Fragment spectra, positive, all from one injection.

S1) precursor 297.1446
81.0348: 1
85.0291: 5 [C4H5O2+]
97.0300: 2
99.0454: 1
101.0602: 15 [C5H9O2+]
109.0298: 2
113.9655: 1
119.0707: 4 [C5H11O3+]
127.0391: 4 [C6H7O3+]
132.0465: 2
136.0637: 1
139.0040: 2
145.0516: 3 [C9H7NO+•]
150.0553: 4 [C8H8NO2+]
157.0144: 1 [C6H5O5+]
164.0728: 1
173.0474: 2
192.0682: 2
251.1152: 1
251.1389: 21 [C13H19N2O3+]
252.1423: 4
297.1445: 100 [precursor]
Result: Ion formula probably C14H21N2O5+. RT = 0.6 min.
Candidates for C14H20N2O5 [M+H]+, with the chance of each: CCCCCNC(Cc1ccc(O)c([N+](=O)[O-])c1)C(=O)O (in silico), p=6%; CCCC(C)NC(Cc1ccc(O)c([N+](=O)[O-])c1)C(=O)O, p=4%; not listed, p=90%

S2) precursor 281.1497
88.1126: 5 [C5H14N+]
89.0604: 1
107.0507: 2
133.0649: 1 [C9H9O+]
134.0601: 8 [C8H8NO+]
139.0027: 2
148.0759: 1 [C9H10NO+]
157.0135: 2
176.0706: 3 [C10H10NO2+]
186.9916: 1
235.1226: 1
235.1440: 22 [C13H19N2O2+]
236.1473: 4
281.1495: 100 [precursor]
Result: Ion formula probably C14H21N2O4+. Class: Carboxylic acids and derivatives. RT = 0.6 min.
Candidates for C14H20N2O4 [M+H]+, with the chance of each: CCC(C)C(N=Cc1c(CO)cnc(C)c1O)C(=O)O, p=17%; Val-Tyr, CC(C)C(N)C(=O)NC(Cc1ccc(O)cc1)C(=O)O, p=3%; not listed, p=80%

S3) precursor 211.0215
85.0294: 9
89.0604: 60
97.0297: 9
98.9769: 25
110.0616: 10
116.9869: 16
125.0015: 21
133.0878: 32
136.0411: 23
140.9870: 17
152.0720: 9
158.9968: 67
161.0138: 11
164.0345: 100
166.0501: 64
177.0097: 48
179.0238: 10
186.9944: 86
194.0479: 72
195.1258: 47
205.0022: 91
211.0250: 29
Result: Ion formula C7H8NaO6+; adduct and structure open. This ion alone may not settle the call. Some main peaks are unassigned, so the spectrum may be mixed. RT = 0.6 min

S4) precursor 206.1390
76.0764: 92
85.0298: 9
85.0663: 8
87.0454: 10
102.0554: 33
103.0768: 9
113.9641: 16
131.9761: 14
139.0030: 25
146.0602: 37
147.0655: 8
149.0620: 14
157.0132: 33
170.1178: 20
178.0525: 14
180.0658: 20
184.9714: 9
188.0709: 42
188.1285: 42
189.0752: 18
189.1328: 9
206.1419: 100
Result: Mass differences fit H2O to 188.1285, 2 H2O to 170.1178. By mass alone: 102.0554 C4H8NO2+, 76.0764 C3H10NO+. No formula scored well. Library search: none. RT = 0.6 min

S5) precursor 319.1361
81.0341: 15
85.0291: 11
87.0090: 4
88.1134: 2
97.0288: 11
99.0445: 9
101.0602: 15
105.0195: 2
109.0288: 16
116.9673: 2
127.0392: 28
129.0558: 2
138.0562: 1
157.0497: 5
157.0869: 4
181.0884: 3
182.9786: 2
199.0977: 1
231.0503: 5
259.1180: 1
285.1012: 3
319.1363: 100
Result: By mass alone: 157.0869 C8H13O3+, 127.0392 C6H7O3+, 109.0288 C6H5O2+, 101.0602 C5H9O2+, 99.0445 C5H7O2+, 97.0288 C5H5O2+, 85.0291 C4H5O2+, 81.0341 C5H5O+. Candidate ion formulas, none certain: C12H24NaO8+ (70% of fragment height). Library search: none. RT = 0.6 min

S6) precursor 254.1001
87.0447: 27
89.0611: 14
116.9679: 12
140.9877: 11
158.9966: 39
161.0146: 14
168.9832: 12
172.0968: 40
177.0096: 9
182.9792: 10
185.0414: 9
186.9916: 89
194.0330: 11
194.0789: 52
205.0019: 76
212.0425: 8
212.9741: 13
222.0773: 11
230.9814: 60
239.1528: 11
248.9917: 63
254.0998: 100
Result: Ion formula probably C10H17NNaO5+. This scan alone may not settle the call. Some main peaks are unassigned, so the spectrum may be mixed. RT = 0.6 min

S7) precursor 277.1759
81.0350: 5
85.0298: 6
87.0446: 57 [C4H7O2+]
97.0298: 5
109.0300: 6
116.9677: 6
127.0391: 9 [C6H7O3+]
149.0256: 7
158.0830: 4
158.9967: 11
164.0341: 9
172.0969: 100 [C8H14NO3+]
173.1007: 9
177.0097: 6
186.9943: 9
194.0329: 5
205.0023: 8
212.0435: 5
230.9848: 6
256.0347: 5
Result: Ion formula probably C12H25N2O5+. This scan alone may not settle the call. RT = 0.6 min

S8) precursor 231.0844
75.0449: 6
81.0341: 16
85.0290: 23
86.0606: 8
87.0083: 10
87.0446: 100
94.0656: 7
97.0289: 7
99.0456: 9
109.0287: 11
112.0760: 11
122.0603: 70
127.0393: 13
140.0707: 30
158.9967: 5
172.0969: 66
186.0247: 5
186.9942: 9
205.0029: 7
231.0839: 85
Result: Ion formula probably C8H16NaO6+. This spectrum alone may not be enough to confirm it. RT = 0.7 min

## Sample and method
Organism or sample type: Zea mays
MS platform: Q-Exactive
Sample metadata: method: Q-Exactive LC-MS/MS; health: infected
Study: 3D-Maize I
Accession: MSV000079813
